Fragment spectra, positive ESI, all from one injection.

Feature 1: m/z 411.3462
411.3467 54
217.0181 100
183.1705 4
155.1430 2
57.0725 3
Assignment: The ion is C25H47O4+. Possibly formed in the source. Some main peaks are unassigned, so the spectrum may be mixed. Retention time: 496 s.

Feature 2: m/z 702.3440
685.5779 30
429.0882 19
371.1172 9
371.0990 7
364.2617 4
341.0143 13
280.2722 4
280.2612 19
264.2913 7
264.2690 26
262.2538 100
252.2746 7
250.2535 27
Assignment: Candidate ion formulas, none certain: C35H53NNaO12+ (76% of fragment height). Retention time: 497 s.

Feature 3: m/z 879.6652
879.6704 100 C53H92NaO8+ precursor
861.7352 1
844.7091 16
843.7124 1
826.6981 2
820.6030 1
738.6488 1
720.5874 9
719.5862 3 C44H79O7+
685.5351 1 C41H74NaO6+
651.4611 1 C39H64NaO6+
616.5018 10
615.4987 5
599.4238 1
590.4860 2
589.4818 1
588.4691 2
562.4565 5
561.4507 4
550.4926 7
549.4896 5 C35H65O4+
492.3752 3
491.3724 2
468.3740 1
464.3523 1
333.2032 1 C18H30NaO4+
278.2187 1
277.2159 2
Assignment: The ion is C53H92NaO8+. Class: Glycerolipids. Another ion of the same compound would help confirm this. Estimated probability 0.96. Retention time: 503 s.

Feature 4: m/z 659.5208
659.5228 100 C36H71N2O8+ precursor
657.4429 1
641.5712 1
630.6353 1
612.5974 2
599.4999 2 C34H67N2O6+
577.5132 1 C32H69N2O6+
431.3201 1
390.2998 1
381.3021 1
377.2613 1
355.2802 1
315.2668 1
282.2763 7
265.2615 1
265.2010 1
264.2681 21 C18H34N+
262.2630 1
252.2671 5
Assignment: Tentative composition C36H71N2O8+. Estimated probability 0.56. Retention time: 507 s.

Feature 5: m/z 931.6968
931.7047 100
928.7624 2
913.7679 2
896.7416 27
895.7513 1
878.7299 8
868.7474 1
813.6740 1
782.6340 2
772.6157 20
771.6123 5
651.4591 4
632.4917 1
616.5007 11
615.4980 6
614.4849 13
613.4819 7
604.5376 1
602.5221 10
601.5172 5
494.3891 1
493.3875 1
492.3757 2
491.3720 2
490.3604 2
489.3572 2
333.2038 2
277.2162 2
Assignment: Tentative composition C57H96NaO8+. Another ion of the same compound would help confirm this. Retention time: 511 s.

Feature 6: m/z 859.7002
859.7066 100 C53H95O8+ precursor
856.9332 2
842.6955 5
841.6884 16 C53H93O7+
824.6788 5
633.5103 2
631.4918 44 C39H67O6+
616.4954 4
615.5011 2 C39H67O5+
605.4763 13 C37H65O6+
603.4624 16 C37H63O6+
602.5252 2
601.5277 2
600.5049 7
599.4980 1
577.4460 21 C35H61O6+
575.4277 2
562.4523 9
561.4508 7 C35H61O5+
551.5139 1
549.4850 25
546.4582 5
545.4565 2 C35H61O4+
544.4448 1
543.4417 1
293.2104 13 C18H29O3+
265.2548 1
184.0719 4
Assignment: Tentative composition C53H95O8+. Another ion of the same compound would help confirm this. Estimated probability 0.76. Retention time: 520 s.

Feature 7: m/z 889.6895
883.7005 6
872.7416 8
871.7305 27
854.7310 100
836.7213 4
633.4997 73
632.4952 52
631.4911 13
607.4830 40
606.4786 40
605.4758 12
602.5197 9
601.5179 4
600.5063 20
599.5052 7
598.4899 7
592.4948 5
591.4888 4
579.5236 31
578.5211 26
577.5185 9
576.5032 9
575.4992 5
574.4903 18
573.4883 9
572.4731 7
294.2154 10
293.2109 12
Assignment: Tentative composition C55H94NaO7+. Another ion of the same compound would help confirm this. Retention time: 538 s.

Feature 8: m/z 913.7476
913.7508 91 C57H101O8+ precursor
896.7349 8
895.7375 21 C57H99O7+
878.7306 2
657.5087 2
633.5078 18 C39H69O6+
631.4926 100 C39H67O6+
629.4767 30 C39H65O6+
616.4990 13
615.4958 8 C39H67O5+
613.4825 2
603.5339 43 C39H71O4+
600.5063 8
599.5027 4 C39H67O4+
293.2117 14 C18H29O3+
Assignment: Tentative composition C57H101O8+. Retention time: 544 s.

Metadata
Organism listed for the study: Homo sapiens/Rattus norvegicus
Method: QTOF positive mode
Title: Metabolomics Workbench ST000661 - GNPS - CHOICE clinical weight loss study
